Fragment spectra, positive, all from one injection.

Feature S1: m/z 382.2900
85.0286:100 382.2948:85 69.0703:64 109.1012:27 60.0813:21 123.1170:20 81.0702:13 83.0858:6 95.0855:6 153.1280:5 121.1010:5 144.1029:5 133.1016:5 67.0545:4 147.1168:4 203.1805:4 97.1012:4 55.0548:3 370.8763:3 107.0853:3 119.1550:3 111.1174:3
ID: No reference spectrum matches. No confident formula. By mass alone: 153.1280 C10H17O+, 123.1170 C9H15+, 121.1010 C9H13+, 109.1012 C8H13+, 95.0855 C7H11+, 85.0286 C4H5O2+, 83.0858 C6H11+, 81.0702 C6H9+, 69.0703 C5H9+, 60.0813 C3H10N+. Retention 5.3 min.

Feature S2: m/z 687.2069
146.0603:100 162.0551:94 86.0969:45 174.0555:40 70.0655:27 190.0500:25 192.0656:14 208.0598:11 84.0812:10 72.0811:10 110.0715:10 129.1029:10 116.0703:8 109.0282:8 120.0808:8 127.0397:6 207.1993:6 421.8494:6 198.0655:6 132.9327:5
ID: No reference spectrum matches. No confident formula. By mass alone: 129.1029 C6H13N2O+, 127.0397 C6H7O3+, 120.0808 C8H10N+, 116.0703 C5H10NO2+, 110.0715 C5H8N3+, 86.0969 C5H12N+, 84.0812 C5H10N+, 72.0811 C4H10N+, 70.0655 C4H8N+. Retention 4.1 min.

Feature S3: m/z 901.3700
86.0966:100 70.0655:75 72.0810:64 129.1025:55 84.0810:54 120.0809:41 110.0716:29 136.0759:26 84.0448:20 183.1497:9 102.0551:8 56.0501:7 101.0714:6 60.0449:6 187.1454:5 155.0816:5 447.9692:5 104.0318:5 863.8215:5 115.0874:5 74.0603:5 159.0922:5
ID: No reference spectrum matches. No confident formula. By mass alone: 155.0816 C7H11N2O2+, 136.0759 C8H10NO+, 129.1025 C6H13N2O+, 120.0809 C8H10N+, 110.0716 C5H8N3+, 102.0551 C4H8NO2+, 101.0714 C4H9N2O+, 86.0966 C5H12N+, 84.0810 C5H10N+, 84.0448 C4H6NO+, 72.0810 C4H10N+, 70.0655 C4H8N+, 60.0449 C2H6NO+, 56.0501 C3H6N+. Retention 4.5 min.

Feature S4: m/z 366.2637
85.0286:100[C4H5O2+] 366.2652:55[precursor] 72.0811:27[C4H10N+] 138.0553:26[C7H8NO2+] 60.0813:22[C3H10N+] 348.2882:17 95.0855:15[C7H11+] 81.0701:14[C6H9+] 93.0699:11[C7H9+] 109.1018:11[C8H13+] 67.0546:11[C5H7+] 70.0656:10[C4H8N+] 121.1015:10[C9H13+] 107.0857:8[C8H11+] 349.2936:8 259.2060:6[C18H27O+] 168.0656:6[C8H10NO3+] 157.0499:6[C7H9O4+] 119.0859:4 163.1484:4 133.1013:3 186.0770:3
ID: A weak lead: CAR 14:3, C21H35NO4, [M+H]+. Retention 5.0 min.

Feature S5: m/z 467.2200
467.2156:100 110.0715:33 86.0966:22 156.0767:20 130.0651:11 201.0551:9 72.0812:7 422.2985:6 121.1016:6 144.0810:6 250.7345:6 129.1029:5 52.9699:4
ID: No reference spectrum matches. No confident formula. By mass alone: 156.0767 C6H10N3O2+, 144.0810 C10H10N+, 130.0651 C9H8N+, 129.1029 C6H13N2O+, 121.1016 C9H13+, 110.0715 C5H8N3+, 86.0966 C5H12N+, 72.0812 C4H10N+. Retention 3.9 min.

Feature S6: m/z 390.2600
85.0286:100[C4H5O2+] 390.2656:24[precursor] 331.1888:17[C18H28NaO4+ (C3H9N lost)] 97.0648:7[C6H9O+] 145.1013:6[C11H13+] 119.0853:6[C9H11+] 60.0814:6[C3H10N+] 105.0704:5[C8H9+] 379.2958:5 81.0702:5[C6H9+] 117.0702:5[C9H9+] 68.9106:4
ID: Ion formula probably C21H37NNaO4+. Another ion of the same compound would help confirm this. Retention 5.3 min.

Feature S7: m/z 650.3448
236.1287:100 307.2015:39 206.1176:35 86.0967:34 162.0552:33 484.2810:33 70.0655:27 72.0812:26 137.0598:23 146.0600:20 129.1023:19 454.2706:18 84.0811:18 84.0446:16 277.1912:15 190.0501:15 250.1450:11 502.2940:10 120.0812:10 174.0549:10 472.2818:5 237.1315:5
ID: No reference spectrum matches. No confident formula. By mass alone: 129.1023 C6H13N2O+, 120.0812 C8H10N+, 86.0967 C5H12N+, 84.0811 C5H10N+, 84.0446 C4H6NO+, 72.0812 C4H10N+, 70.0655 C4H8N+. Retention 3.9 min.

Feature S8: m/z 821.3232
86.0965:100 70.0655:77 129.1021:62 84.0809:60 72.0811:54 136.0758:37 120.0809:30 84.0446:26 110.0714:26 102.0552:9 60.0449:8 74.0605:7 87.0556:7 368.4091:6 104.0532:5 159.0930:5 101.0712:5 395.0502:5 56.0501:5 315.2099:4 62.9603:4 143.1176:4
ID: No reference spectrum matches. No confident formula. By mass alone: 136.0758 C8H10NO+, 120.0809 C8H10N+, 110.0714 C5H8N3+, 102.0552 C4H8NO2+, 101.0712 C4H9N2O+, 87.0556 C3H7N2O+, 86.0965 C5H12N+, 84.0809 C5H10N+, 84.0446 C4H6NO+, 74.0605 C3H8NO+, 72.0811 C4H10N+, 70.0655 C4H8N+, 60.0449 C2H6NO+. Retention 4.4 min.

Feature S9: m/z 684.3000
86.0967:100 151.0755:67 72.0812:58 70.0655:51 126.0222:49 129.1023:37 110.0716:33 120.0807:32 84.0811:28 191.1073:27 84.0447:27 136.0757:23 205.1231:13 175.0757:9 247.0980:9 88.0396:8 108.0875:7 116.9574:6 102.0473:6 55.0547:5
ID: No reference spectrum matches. No confident formula. By mass alone: 136.0757 C8H10NO+, 129.1023 C6H13N2O+, 120.0807 C8H10N+, 110.0716 C5H8N3+, 88.0396 C3H6NO2+, 86.0967 C5H12N+, 84.0811 C5H10N+, 84.0447 C4H6NO+, 72.0812 C4H10N+, 70.0655 C4H8N+, 55.0547 C4H7+. Retention 4.8 min.

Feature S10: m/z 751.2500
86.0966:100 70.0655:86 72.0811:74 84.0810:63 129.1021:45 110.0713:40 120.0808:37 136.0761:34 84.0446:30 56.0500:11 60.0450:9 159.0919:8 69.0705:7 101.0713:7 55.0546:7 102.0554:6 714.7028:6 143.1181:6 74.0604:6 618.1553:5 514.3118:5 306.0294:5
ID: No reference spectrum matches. Formula candidates: C41H39N2O12+ (score 0.11, explains 91%). By mass alone: 159.0919 C10H11N2+, 143.1181 C7H15N2O+, 136.0761 C8H10NO+, 120.0808 C8H10N+, 110.0713 C5H8N3+, 102.0554 C4H8NO2+, 101.0713 C4H9N2O+, 86.0966 C5H12N+, 84.0810 C5H10N+, 84.0446 C4H6NO+, 74.0604 C3H8NO+, 72.0811 C4H10N+, 70.0655 C4H8N+, 69.0705 C5H9+, 60.0450 C2H6NO+, 56.0500 C3H6N+, 55.0546 C4H7+. Retention 4.7 min.

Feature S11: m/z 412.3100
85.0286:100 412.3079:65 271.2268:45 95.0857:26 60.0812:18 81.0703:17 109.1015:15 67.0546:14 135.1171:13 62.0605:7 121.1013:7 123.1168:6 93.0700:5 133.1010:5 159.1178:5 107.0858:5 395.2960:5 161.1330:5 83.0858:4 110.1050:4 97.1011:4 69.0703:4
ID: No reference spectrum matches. No confident formula. By mass alone: 135.1171 C10H15+, 123.1168 C9H15+, 121.1013 C9H13+, 109.1015 C8H13+, 95.0857 C7H11+, 93.0700 C7H9+, 85.0286 C4H5O2+, 81.0703 C6H9+, 67.0546 C5H7+, 62.0605 C2H8NO+, 60.0812 C3H10N+. Retention 5.2 min.

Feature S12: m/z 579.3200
289.1910:100[C17H25N2O2+] 506.3398:56 238.0874:53[C15H12NO2+] 263.1396:45[C14H19N2O3+] 116.0709:45[C5H10NO2+] 86.0967:40[C5H12N+] 317.1856:39[C18H25N2O3+] 120.0810:39[C8H10N+] 176.1074:30[C11H14NO+] 210.0915:27[C14H12NO+] 245.1655:19[C15H21N2O+] 507.3411:18 188.1432:16[C13H18N+] 70.0655:11[C4H8N+] 158.0969:9[C11H12N+] 169.1339:9[C9H17N2O+] 273.1605:9[C16H21N2O2+] 126.1281:7[C8H16N+] 323.1765:6[C20H23N2O2+] 349.0031:5 214.7655:5 478.7634:5
ID: Likely formula C32H42N4O6 ([M+H]+, ion C32H43N4O6+). Retention 5.0 min.

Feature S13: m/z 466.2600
85.0286:100[C4H5O2+] 123.0443:52[C7H7O2+] 305.2108:40[C19H29O3+] 95.0856:38[C7H11+] 93.0700:37[C7H9+] 119.0857:29[C9H11+] 81.0700:29[C6H9+] 91.0543:27[C7H7+] 131.0855:26[C10H11+] 117.0701:24[C9H9+] 105.0700:23[C8H9+] 88.0394:14[C3H6NO2+] 60.0811:13[C3H10N+] 133.1017:13[C10H13+] 407.2419:11 171.1173:11[C13H15+] 126.0219:11[C2H8NO3S+] 79.0542:11[C6H7+] 107.0859:11[C8H11+] 143.0859:10[C11H11+] 67.0547:10[C5H7+] 129.0703:10[C10H9+]
ID: Ion formula probably C25H40NO5S+. The call may need more than this one scan. Retention 4.8 min.

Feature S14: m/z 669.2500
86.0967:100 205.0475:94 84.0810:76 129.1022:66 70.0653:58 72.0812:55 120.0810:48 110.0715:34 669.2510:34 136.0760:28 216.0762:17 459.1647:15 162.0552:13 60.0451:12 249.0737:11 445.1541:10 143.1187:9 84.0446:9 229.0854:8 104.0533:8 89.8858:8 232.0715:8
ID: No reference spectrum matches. No confident formula. By mass alone: 143.1187 C7H15N2O+, 136.0760 C8H10NO+, 129.1022 C6H13N2O+, 120.0810 C8H10N+, 110.0715 C5H8N3+, 86.0967 C5H12N+, 84.0810 C5H10N+, 84.0446 C4H6NO+, 72.0812 C4H10N+, 70.0653 C4H8N+, 60.0451 C2H6NO+. Retention 4.6 min.

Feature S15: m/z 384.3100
85.0286:100[C4H5O2+] 384.3135:32[precursor] 145.0611:24 109.0650:11[C7H9O+] 95.0859:9[C7H11+] 149.1324:8[C11H17+] 84.0809:8[C5H10N+] 109.1013:7[C8H13+] 69.0704:7[C5H9+] 133.1011:7[C10H13+] 60.0813:7[C3H10N+] 223.2066:6[C15H27O+] 81.0701:6[C6H9+] 121.1014:5[C9H13+] 115.8993:5 90.9106:5 134.1064:5 355.6761:5 83.9341:5 74.1013:4
ID: Ion formula probably C22H42NO4+. Retention 5.9 min.

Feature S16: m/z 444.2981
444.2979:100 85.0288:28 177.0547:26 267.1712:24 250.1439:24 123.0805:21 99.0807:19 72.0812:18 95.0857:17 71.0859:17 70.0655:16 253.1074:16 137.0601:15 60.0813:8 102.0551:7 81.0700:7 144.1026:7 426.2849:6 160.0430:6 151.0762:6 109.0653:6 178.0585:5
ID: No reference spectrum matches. No confident formula. By mass alone: 151.0762 C9H11O2+, 144.1026 C7H14NO2+, 123.0805 C8H11O+, 109.0653 C7H9O+, 102.0551 C4H8NO2+, 99.0807 C6H11O+, 95.0857 C7H11+, 85.0288 C4H5O2+, 81.0700 C6H9+, 72.0812 C4H10N+, 71.0859 C5H11+, 70.0655 C4H8N+, 60.0813 C3H10N+. Retention 3.8 min.

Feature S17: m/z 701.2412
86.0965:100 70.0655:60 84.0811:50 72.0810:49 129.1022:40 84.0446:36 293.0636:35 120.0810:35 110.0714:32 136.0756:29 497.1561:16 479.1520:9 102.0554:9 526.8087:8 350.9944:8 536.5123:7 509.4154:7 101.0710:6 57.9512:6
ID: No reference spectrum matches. No confident formula. By mass alone: 129.1022 C6H13N2O+, 120.0810 C8H10N+, 110.0714 C5H8N3+, 102.0554 C4H8NO2+, 101.0710 C4H9N2O+, 86.0965 C5H12N+, 84.0811 C5H10N+, 84.0446 C4H6NO+, 72.0810 C4H10N+, 70.0655 C4H8N+. Retention 4.8 min.

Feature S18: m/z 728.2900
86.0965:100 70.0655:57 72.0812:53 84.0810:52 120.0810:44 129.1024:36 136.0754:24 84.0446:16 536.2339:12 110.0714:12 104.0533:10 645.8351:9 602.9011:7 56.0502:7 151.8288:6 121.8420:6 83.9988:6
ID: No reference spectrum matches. No confident formula. By mass alone: 129.1024 C6H13N2O+, 120.0810 C8H10N+, 110.0714 C5H8N3+, 86.0965 C5H12N+, 84.0810 C5H10N+, 84.0446 C4H6NO+, 72.0812 C4H10N+, 70.0655 C4H8N+, 56.0502 C3H6N+. Retention 5.0 min.

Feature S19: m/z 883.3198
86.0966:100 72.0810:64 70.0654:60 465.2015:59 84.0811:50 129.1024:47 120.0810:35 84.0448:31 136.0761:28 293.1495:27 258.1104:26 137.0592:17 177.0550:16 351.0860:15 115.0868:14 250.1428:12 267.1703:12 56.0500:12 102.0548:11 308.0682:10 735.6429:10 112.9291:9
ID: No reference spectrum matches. No confident formula. By mass alone: 136.0761 C8H10NO+, 129.1024 C6H13N2O+, 120.0810 C8H10N+, 115.0868 C5H11N2O+, 102.0548 C4H8NO2+, 86.0966 C5H12N+, 84.0811 C5H10N+, 84.0448 C4H6NO+, 72.0810 C4H10N+, 70.0654 C4H8N+, 56.0500 C3H6N+. Retention 4.3 min.

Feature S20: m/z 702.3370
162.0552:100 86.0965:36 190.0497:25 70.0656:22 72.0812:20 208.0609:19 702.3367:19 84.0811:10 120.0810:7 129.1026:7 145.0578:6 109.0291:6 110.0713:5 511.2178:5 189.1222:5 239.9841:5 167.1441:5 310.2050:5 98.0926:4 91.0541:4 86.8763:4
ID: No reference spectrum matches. No confident formula. By mass alone: 129.1026 C6H13N2O+, 120.0810 C8H10N+, 110.0713 C5H8N3+, 109.0291 C6H5O2+, 86.0965 C5H12N+, 84.0811 C5H10N+, 72.0812 C4H10N+, 70.0656 C4H8N+. Retention 3.9 min.

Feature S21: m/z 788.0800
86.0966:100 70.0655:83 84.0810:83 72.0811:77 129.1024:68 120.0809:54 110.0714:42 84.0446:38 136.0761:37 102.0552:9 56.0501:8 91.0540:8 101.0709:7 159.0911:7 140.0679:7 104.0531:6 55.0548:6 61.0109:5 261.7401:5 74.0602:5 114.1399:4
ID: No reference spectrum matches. No confident formula. By mass alone: 136.0761 C8H10NO+, 129.1024 C6H13N2O+, 120.0809 C8H10N+, 110.0714 C5H8N3+, 102.0552 C4H8NO2+, 101.0709 C4H9N2O+, 91.0540 C7H7+, 86.0966 C5H12N+, 84.0810 C5H10N+, 84.0446 C4H6NO+, 74.0602 C3H8NO+, 72.0811 C4H10N+, 70.0655 C4H8N+, 56.0501 C3H6N+, 55.0548 C4H7+. Retention 4.6 min.

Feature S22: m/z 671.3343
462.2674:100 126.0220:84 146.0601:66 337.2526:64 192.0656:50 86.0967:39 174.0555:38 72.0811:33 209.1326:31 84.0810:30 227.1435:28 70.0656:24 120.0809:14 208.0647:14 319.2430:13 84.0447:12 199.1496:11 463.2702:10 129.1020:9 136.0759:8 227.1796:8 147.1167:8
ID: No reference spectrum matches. No confident formula. By mass alone: 147.1167 C11H15+, 136.0759 C8H10NO+, 120.0809 C8H10N+, 86.0967 C5H12N+, 84.0810 C5H10N+, 84.0447 C4H6NO+, 72.0811 C4H10N+, 70.0656 C4H8N+. Retention 5.0 min.

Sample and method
Organism or sample type: Mus musculus
MS platform: Q Exactive
Preparation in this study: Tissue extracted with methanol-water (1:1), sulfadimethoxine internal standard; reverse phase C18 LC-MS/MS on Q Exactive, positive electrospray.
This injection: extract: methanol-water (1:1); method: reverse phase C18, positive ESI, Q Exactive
Project: ABX 3D Mouse Plates 1-16
